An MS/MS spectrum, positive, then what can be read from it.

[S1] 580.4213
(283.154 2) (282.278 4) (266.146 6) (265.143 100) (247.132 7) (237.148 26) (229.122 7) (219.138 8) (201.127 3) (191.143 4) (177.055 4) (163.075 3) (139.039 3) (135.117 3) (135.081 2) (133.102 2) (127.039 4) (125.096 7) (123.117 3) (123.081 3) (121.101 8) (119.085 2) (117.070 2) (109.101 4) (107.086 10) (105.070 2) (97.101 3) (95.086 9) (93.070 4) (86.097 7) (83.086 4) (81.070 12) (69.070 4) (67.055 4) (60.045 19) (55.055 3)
Fragments with one fitting formula: 125.096 C8H13O+, 107.086 C8H11+, 95.086 C7H11+, 86.097 C5H12N+, 81.070 C6H9+, 60.045 C2H6NO+. Retention 7.7 min.

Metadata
Organism: Euphorbiaceae
Instrument: Q-Exactive Plus
Preparation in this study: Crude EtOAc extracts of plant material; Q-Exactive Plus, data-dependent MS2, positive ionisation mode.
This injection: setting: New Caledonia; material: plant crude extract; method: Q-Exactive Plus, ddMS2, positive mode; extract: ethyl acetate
Study: New Caledonian Euphorbiaceae part1
Accession: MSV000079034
